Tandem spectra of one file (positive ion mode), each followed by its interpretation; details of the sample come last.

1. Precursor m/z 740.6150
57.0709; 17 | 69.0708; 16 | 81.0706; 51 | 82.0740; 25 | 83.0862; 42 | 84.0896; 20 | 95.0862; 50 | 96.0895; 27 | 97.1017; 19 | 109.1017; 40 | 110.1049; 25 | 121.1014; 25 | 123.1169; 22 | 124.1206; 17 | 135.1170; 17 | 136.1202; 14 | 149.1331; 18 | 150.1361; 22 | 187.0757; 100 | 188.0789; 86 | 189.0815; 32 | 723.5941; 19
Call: Small ions: 149.1331 C11H17+, 121.1014 C9H13+, 109.1017 C8H13+, 97.1017 C7H13+, 95.0862 C7H11+, 83.0862 C6H11+, 81.0706 C6H9+. No confident formula. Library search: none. Eluted at 37.5 min.

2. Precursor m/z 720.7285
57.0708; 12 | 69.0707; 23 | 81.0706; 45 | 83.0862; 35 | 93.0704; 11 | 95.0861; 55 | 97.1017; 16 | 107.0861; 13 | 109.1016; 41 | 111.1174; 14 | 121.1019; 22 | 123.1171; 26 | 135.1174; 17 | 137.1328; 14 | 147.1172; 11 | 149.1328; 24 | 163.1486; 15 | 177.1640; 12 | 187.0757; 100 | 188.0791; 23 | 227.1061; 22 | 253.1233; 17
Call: Small ions: 163.1486 C12H19+, 149.1328 C11H17+, 147.1172 C11H15+, 137.1328 C10H17+, 135.1174 C10H15+, 123.1171 C9H15+, 121.1019 C9H13+, 111.1174 C8H15+, 109.1016 C8H13+, 107.0861 C8H11+, 97.1017 C7H13+, 95.0861 C7H11+, 93.0704 C7H9+, 83.0862 C6H11+, 81.0706 C6H9+. No confident formula. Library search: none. Eluted at 37.6 min.

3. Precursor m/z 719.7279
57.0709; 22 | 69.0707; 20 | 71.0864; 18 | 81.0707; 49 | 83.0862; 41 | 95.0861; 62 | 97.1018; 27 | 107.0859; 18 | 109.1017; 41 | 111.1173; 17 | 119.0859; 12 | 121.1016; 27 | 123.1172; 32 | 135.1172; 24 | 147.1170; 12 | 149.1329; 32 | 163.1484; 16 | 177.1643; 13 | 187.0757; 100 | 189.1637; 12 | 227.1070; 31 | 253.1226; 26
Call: Small ions: 149.1329 C11H17+, 147.1170 C11H15+, 135.1172 C10H15+, 123.1172 C9H15+, 121.1016 C9H13+, 119.0859 C9H11+, 111.1173 C8H15+, 109.1017 C8H13+, 107.0859 C8H11+, 97.1018 C7H13+, 95.0861 C7H11+, 83.0862 C6H11+, 81.0707 C6H9+. No confident formula. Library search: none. Eluted at 37.7 min.

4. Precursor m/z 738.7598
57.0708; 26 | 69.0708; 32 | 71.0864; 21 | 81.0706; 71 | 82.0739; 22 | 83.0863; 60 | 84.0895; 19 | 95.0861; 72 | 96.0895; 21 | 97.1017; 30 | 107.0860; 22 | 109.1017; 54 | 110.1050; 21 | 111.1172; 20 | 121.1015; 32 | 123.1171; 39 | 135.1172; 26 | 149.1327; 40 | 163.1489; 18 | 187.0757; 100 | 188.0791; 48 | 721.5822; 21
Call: Small ions: 163.1489 C12H19+, 149.1327 C11H17+, 135.1172 C10H15+, 123.1171 C9H15+, 121.1015 C9H13+, 111.1172 C8H15+, 109.1017 C8H13+, 107.0860 C8H11+, 97.1017 C7H13+, 95.0861 C7H11+, 83.0863 C6H11+, 81.0706 C6H9+. No confident formula. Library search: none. Eluted at 37.7 min.

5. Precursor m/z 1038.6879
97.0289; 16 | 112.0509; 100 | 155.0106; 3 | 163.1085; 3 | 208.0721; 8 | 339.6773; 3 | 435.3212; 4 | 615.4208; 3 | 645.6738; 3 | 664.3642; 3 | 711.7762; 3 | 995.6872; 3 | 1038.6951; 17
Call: Tentatively CDP-2,3-bis-O-(phytanyl)-glycerol, CC(C)CCCC(C)CCCC(C)CCCC(C)CCOCC(COP(=O)(O)OP(=O)(O)OCC1OC(n2ccc(N)nc2=O)C(O)C1O)OCCC(C)CCCC(C)CCCC(C)CCCC(C)C or a related isomer (C52H101N3O13P2, [M+H]+). Confidence 0.51. Eluted at 37.5 min.
Candidates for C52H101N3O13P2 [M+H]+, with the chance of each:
  CDP-2,3-bis-O-(phytanyl)-glycerol, CC(C)CCCC(C)CCCC(C)CCCC(C)CCOCC(COP(=O)(O)OP(=O)(O)OCC1OC(n2ccc(N)nc2=O)C(O)C1O)OCCC(C)CCCC(C)CCCC(C)CCCC(C)C, p=0.30
  none of these, p=0.70
Fragment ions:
  1038.6951: C52H102N3O13P2+ (precursor)
  208.0721: C9H10N3O3+
  112.0509: C4H6N3O+
  97.0289: C5H5O2+

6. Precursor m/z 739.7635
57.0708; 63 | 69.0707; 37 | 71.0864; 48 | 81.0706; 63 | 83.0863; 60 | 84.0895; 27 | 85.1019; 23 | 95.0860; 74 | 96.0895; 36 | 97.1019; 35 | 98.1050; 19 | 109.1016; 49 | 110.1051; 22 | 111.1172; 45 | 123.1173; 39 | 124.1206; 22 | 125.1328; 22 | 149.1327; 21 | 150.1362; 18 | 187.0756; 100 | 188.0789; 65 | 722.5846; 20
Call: Small ions: 149.1327 C11H17+, 125.1328 C9H17+, 123.1173 C9H15+, 111.1172 C8H15+, 109.1016 C8H13+, 97.1019 C7H13+, 95.0860 C7H11+, 85.1019 C6H13+, 83.0863 C6H11+, 81.0706 C6H9+, 69.0707 C5H9+. No confident formula. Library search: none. Eluted at 37.8 min.

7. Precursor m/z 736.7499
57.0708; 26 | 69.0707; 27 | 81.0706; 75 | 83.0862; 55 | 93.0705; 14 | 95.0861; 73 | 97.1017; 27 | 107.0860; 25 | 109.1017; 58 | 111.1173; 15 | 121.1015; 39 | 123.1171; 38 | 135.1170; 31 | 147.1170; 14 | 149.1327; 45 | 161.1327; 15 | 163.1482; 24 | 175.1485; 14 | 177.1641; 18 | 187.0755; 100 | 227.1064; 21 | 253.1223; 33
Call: Small ions: 149.1327 C11H17+, 135.1170 C10H15+, 123.1171 C9H15+, 121.1015 C9H13+, 111.1173 C8H15+, 109.1017 C8H13+, 107.0860 C8H11+, 97.1017 C7H13+, 95.0861 C7H11+, 93.0705 C7H9+, 83.0862 C6H11+, 81.0706 C6H9+. No confident formula. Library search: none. Eluted at 37.5 min.

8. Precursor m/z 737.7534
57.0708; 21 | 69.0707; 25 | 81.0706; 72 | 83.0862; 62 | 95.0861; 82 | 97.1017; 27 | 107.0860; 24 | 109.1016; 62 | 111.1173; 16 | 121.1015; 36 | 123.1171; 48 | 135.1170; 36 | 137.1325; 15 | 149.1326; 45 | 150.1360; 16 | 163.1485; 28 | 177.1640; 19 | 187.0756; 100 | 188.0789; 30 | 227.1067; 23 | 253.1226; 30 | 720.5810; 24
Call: Small ions: 163.1485 C12H19+, 135.1170 C10H15+, 123.1171 C9H15+, 121.1015 C9H13+, 111.1173 C8H15+, 109.1016 C8H13+, 107.0860 C8H11+, 97.1017 C7H13+, 95.0861 C7H11+, 83.0862 C6H11+, 81.0706 C6H9+. No confident formula. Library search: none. Eluted at 37.5 min.

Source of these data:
Sample origin: Halapricum desulfurican
Mass spectrometer: Q Exactive
Study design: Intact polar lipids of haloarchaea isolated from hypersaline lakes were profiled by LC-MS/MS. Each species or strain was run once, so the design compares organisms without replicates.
Material: archaeal cells, intact polar lipids
Strain: HSR12-1
Dataset: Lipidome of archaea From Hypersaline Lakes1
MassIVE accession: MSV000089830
